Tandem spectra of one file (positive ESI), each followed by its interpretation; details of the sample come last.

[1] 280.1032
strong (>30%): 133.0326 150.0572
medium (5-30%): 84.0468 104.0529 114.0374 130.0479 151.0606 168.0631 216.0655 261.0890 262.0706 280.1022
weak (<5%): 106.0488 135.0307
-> Formula candidates: C11H22NO3S2+, score 0.27. Retention time: 32 s.

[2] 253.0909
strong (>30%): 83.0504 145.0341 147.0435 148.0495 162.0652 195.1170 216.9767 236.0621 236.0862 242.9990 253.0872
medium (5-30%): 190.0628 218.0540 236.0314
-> Neutral losses: H2O + NH3 to 218.0540. Retention time: 37 s.

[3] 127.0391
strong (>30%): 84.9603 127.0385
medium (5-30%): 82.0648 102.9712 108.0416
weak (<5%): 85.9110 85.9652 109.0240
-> Tentative composition C6H7O3+. A better scan would help confirm this. Retention time: 37 s.

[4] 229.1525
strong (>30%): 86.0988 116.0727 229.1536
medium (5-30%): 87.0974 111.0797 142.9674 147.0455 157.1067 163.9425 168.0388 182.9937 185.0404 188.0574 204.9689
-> The ion is C11H21N2O3+. A better scan would help confirm this. Some main peaks are unassigned, so the spectrum may be mixed. Retention time: 51 s.

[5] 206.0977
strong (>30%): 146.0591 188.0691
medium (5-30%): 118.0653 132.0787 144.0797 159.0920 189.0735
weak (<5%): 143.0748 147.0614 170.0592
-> Tentative composition C15H12N+. Possibly formed in the source. Some main peaks are unassigned, so the spectrum may be mixed. Retention time: 53 s.

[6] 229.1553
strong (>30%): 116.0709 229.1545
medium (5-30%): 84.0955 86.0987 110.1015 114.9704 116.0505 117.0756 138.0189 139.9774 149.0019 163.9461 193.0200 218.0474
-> The ion is C11H21N2O3+. A better scan would help confirm this. Retention time: 63 s.

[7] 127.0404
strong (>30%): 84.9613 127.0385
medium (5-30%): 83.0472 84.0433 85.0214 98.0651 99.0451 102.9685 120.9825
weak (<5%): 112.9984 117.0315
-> Likely inorganic or metal-containing ion. A better scan would help confirm this. (p = 0.71). Retention time: 77 s.

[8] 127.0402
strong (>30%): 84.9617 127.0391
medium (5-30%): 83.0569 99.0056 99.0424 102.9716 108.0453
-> Likely inorganic or metal-containing ion. A better scan would help confirm this. (p = 0.74). Retention time: 81 s.

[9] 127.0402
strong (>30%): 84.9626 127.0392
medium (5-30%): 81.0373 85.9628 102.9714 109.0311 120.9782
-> Likely inorganic or metal-containing ion. A better scan would help confirm this. (p = 0.73). Retention time: 97 s.

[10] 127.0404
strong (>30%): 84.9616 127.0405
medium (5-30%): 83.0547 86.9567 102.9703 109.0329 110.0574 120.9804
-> Likely inorganic or metal-containing ion. A better scan would help confirm this. (p = 0.63). Retention time: 111 s.

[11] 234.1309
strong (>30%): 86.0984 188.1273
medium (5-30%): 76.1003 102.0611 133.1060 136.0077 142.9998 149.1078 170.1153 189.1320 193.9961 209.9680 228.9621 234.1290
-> Tentative composition C10H20NO5+. Retention time: 125 s.

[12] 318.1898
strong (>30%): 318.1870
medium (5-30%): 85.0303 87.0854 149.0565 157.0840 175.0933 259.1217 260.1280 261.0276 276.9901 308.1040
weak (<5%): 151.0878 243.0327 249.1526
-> The ion is C15H28NO6+. A better scan would help confirm this. Retention time: 126 s.

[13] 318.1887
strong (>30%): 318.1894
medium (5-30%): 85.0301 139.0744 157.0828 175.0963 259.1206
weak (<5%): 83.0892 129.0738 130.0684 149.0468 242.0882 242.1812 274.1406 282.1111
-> Tentative composition C15H28NO6+. Retention time: 127 s.

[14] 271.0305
strong (>30%): 156.0097
medium (5-30%): 92.0516 93.0503 109.0462 116.0273 127.0387 157.0133 158.0161 177.0275 199.0133 199.0596 226.9016 254.9469 261.0405
-> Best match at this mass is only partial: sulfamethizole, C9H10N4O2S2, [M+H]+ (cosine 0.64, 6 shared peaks). Retention time: 130 s.

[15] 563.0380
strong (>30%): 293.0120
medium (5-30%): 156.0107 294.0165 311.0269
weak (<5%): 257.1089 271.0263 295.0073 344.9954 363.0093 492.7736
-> Formula candidates: C13H25O20P2+, score 0.08. Retention time: 134 s.

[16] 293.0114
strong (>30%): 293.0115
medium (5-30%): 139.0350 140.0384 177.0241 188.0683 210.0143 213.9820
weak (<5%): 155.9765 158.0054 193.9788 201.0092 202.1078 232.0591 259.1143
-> Tentative composition C9H10N4NaO2S2+. A better scan would help confirm this. Retention time: 134 s.

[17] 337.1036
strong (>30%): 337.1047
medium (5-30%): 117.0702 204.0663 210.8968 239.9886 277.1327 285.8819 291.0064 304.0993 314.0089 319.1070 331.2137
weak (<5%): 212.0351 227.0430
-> Tentative composition C18H18NaO5+. This ion alone may not settle the call. Retention time: 142 s.

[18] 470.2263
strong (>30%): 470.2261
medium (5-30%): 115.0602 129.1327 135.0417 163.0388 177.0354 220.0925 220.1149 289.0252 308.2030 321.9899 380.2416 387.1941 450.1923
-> The ion is C25H32N3O6+. A better scan would help confirm this. Retention time: 143 s.

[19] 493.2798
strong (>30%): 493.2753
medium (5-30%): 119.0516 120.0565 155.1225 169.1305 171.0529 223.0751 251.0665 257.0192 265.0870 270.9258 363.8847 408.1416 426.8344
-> The ion is C28H37N4O4+. A better scan would help confirm this. Retention time: 148 s.

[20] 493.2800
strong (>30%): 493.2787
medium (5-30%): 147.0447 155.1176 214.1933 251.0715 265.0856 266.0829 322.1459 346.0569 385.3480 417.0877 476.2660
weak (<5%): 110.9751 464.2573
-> [M+H]+ of C28H36N4O4; a weak lead is O=C1C2c3cc(ccc3OC2c2ccc(O)cc2)C2CC(O)=NCCCN1CCCCNCCCN2 or something close to it. A better scan would help confirm this. (p = 0.51). Retention time: 149 s.
Possible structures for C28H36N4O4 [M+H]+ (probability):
O=C1C2c3cc(ccc3OC2c2ccc(O)cc2)C2CC(O)=NCCCN1CCCCNCCCN2, p=0.34
O=C1CC2NCCCNCCCCN(CCCN1)C(=O)C1c3c(cccc32)OC1c1ccc(O)cc1, p=0.10
O=C1CC2NCCCNCCCCN(CCCN1)C(=O)C=Cc1ccc(O)c(c1)Oc1ccc2cc1, p=0.05
not listed, p=0.51
Peak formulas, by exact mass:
147.0447 = C9H7O2+
155.1176 = C8H15N2O+
251.0715 = C16H11O3+
265.0856 = C17H13O3+
266.0829 = C16H12NO3+
322.1459 = C20H20NO3+ (C8H17N3O lost)
464.2573 = C27H34N3O4+ (CH3N lost)
493.2787 = C28H37N4O4+ precursor

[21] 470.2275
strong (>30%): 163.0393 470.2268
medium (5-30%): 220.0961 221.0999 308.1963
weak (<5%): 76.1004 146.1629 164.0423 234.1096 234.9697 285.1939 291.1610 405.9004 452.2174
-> Likely Di-caffeoyl-spermidine, O=C(C=Cc1ccc(O)c(O)c1)NCCCCNCCCNC(=O)C=Cc1ccc(O)c(O)c1 or a close isomer (C25H31N3O6, [M+H]+). (p = 0.76). Retention time: 150 s.
Possible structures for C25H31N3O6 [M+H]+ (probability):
Di-caffeoyl-spermidine, O=C(C=Cc1ccc(O)c(O)c1)NCCCCNCCCNC(=O)C=Cc1ccc(O)c(O)c1, p=0.41
NCCCCN(CCCNC(=O)C=Cc1ccc(O)c(O)c1)C(=O)C=Cc1ccc(O)c(O)c1, p=0.05
NCCCN(CCCCNC(=O)C=Cc1ccc(O)c(O)c1)C(=O)C=Cc1ccc(O)c(O)c1, p=0.04
not listed, p=0.50
Peak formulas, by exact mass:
163.0393 = C9H7O3+
220.0961 = C12H14NO3+
285.1939 = C18H25N2O+ (C7H7NO5 lost)
308.1963 = C16H26N3O3+ (C9H6O3 lost)
452.2174 = C25H30N3O5+ (H2O lost)
470.2268 = C25H32N3O6+ precursor

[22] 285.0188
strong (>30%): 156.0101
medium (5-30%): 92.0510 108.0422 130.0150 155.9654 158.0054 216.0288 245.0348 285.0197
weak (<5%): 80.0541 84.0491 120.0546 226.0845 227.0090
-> Tentatively Sulfachloropyridazine, Nc1ccc(S(=O)(=O)Nc2ccc(Cl)nn2)cc1 (C10H9ClN4O2S, [M+H]+). Likely class: Benzene and substituted derivatives. (p = 0.58). Retention time: 151 s.
Possible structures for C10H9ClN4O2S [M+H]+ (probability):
Sulfachloropyridazine, Nc1ccc(S(=O)(=O)Nc2ccc(Cl)nn2)cc1, p=0.58
Sulfaclozine, Nc1ccc(S(=O)(=O)Nc2cncc(Cl)n2)cc1, p=0.34
sulfachlorpyrazine, Nc1ccc(S(=O)(=O)Nc2cnc(Cl)cn2)cc1, p=0.05
not listed, p=0.03
Peak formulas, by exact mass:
130.0150 = C4H5ClN3+ (C6H5NO2S lost)
155.9654 = C6H3ClNS+ (C4H7N3O2 lost)
156.0101 = C6H6NO2S+ (C4H4ClN3 lost)
285.0197 = C10H10ClN4O2S+ precursor

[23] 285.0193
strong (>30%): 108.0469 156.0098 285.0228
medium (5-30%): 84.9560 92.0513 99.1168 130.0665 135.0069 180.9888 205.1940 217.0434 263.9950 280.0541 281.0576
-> Tentatively Sulfachloropyridazine, Nc1ccc(S(=O)(=O)Nc2ccc(Cl)nn2)cc1 (C10H9ClN4O2S, [M+H]+). Likely class: Benzene and substituted derivatives. (p = 0.58). Retention time: 152 s.
Possible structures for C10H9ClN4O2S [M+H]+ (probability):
Sulfachloropyridazine, Nc1ccc(S(=O)(=O)Nc2ccc(Cl)nn2)cc1, p=0.58
Sulfaclozine, Nc1ccc(S(=O)(=O)Nc2cncc(Cl)n2)cc1, p=0.25
not listed, p=0.17
Peak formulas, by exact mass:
130.0665 = C9H8N+ (CH2ClN3O2S lost)
285.0228 = C10H10ClN4O2S+ precursor

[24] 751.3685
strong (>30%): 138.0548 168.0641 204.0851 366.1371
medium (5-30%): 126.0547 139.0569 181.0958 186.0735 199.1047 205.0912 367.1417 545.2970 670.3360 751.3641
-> No confident match or formula. Retention time: 156 s.

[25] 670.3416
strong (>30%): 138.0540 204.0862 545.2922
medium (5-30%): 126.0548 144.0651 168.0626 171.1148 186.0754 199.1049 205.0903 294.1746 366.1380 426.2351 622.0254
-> Not annotated. Retention time: 158 s.

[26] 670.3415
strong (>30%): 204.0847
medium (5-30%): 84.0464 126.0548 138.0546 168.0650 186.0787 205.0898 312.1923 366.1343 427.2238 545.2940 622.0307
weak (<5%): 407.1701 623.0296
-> Unassigned. Retention time: 159 s.

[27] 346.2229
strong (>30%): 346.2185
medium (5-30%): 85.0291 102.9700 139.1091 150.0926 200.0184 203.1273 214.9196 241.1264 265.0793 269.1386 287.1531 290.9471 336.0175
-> Tentative composition C17H32NO6+. A better scan would help confirm this. Retention time: 174 s.

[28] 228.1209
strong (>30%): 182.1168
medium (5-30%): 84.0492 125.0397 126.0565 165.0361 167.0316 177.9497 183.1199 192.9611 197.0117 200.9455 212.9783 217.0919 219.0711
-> Tentative composition C11H18NO4+. (p = 0.56). Retention time: 177 s.
Peak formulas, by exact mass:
126.0565 = C6H8NO2+ (C5H10O2 lost)
182.1168 = C10H16NO2+ (CH2O2 lost)

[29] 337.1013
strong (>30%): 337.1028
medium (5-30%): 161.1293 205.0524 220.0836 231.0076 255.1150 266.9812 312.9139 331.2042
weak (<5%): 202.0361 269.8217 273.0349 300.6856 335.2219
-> Tentative composition C18H18NaO5+. This ion alone may not settle the call. Retention time: 178 s.

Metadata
Organism: Homo sapiens
Instrument: impact
Material: feces
Method: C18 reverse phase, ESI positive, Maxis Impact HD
Clinical group: healthy
Time: day 2
Extract: ethanol-water (9:1)
Project: Malawi Legume Study
